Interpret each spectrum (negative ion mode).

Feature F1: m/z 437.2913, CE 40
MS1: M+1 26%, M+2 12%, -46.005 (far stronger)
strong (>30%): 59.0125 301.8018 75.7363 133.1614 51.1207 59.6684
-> Best ion formula, uncertain: C25H41O6-. Some main peaks are unassigned, so the spectrum may be mixed. tR 9.9 min.

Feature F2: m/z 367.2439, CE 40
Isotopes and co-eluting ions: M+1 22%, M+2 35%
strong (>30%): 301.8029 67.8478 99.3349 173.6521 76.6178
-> Best ion formula, uncertain: C19H40ClO2S-. Another ion of the same compound would help confirm this. tR 12.0 min.

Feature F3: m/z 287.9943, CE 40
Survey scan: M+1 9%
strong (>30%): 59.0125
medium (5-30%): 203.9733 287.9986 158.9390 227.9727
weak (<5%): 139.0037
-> Candidate ion formulas, none certain: C8H8N3O5P2- 0.50. If right, neutral C8H9N3O5P2, [M-H]-. Assuming C8H8N3O5P2-: assigned ions: 227.9727 C6H4N3O3P2-, 203.9733 C4H4N3O3P2-. tR 11.3 min.

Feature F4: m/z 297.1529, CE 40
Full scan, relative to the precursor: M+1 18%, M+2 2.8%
strong (>30%): 297.1530 [C16H25O3S- precursor] 183.0114 [C8H7O3S-]
weak (<5%): 184.0185 216.0089 197.0273 79.9565 170.0036 239.0760 279.2296
-> Ion C16H25O3S-, likely [M-H]- of C16H26O3S; structure open. Class: Benzene and substituted derivatives. A better scan would help confirm this. tR 12.4 min.
Ranked candidates for C16H26O3S [M-H]-: 0.04 4-decan-3-ylbenzenesulfonic acid, CCCCCCCC(CC)c1ccc(S(=O)(=O)O)cc1; 0.03 C10-LAS, CCCCCCC(CCC)c1ccc(S(=O)(=O)O)cc1; 0.03 4-decan-2-ylbenzenesulfonic acid, CCCCCCCCC(C)c1ccc(S(=O)(=O)O)cc1; 0.90 none of these

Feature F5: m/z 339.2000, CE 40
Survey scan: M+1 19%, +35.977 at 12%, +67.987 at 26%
strong (>30%): 339.2000 [C19H31O3S- precursor] 183.0115 [C8H7O3S-]
medium (5-30%): 301.8009
weak (<5%): 101.9455 152.0039 260.8165 170.0043 173.1743
-> Best ion formula, uncertain: C19H31O3S-. tR 10.4 min.
Ranked candidates for C19H32O3S [M-H]-: 0.15 4-tridecan-3-ylbenzenesulfonic acid, CCCCCCCCCCC(CC)c1ccc(S(=O)(=O)O)cc1; 0.06 4-tridecylbenzenesulfonic acid, CCCCCCCCCCCCCc1ccc(S(=O)(=O)O)cc1; 0.03 4-(5-methyldodecan-3-yl)benzenesulfonic acid, CCCCCCCC(C)CC(CC)c1ccc(S(=O)(=O)O)cc1; 0.76 none of these

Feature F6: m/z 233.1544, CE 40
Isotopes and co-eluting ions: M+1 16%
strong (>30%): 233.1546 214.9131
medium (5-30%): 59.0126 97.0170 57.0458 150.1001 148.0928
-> Best ion formula, uncertain: C15H21O2-. Another ion of the same compound would help confirm this. tR 10.1 min.

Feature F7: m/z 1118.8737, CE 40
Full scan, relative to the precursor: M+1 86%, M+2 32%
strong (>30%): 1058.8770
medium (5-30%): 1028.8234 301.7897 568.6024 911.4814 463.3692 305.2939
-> Best ion formula, uncertain: C66H121NO10P-. tR 12.2 min.

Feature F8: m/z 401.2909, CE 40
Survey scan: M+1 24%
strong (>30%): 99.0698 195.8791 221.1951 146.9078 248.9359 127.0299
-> Best ion formula, uncertain: C22H41O6-. Some main peaks are unassigned, so the spectrum may be mixed. tR 11.1 min.

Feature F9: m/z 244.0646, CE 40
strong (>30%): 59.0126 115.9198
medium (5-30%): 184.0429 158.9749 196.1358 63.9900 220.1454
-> Probably not a sample metabolite as such: iron adduct ion, FeC9H18NO3-. tR 10.0 min.

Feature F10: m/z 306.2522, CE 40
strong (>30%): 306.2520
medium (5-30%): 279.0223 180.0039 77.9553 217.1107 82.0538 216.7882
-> Best ion formula, uncertain: C20H33O2-. The selected precursor is its M+1 isotope peak. tR 9.1 min.

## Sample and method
MS platform: Thermo Q Exactive HF hybrid Orbitrap
Study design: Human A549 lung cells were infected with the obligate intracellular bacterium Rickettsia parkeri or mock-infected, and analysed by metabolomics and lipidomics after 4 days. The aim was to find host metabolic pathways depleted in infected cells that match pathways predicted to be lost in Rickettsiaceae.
Run type: blank
Dataset: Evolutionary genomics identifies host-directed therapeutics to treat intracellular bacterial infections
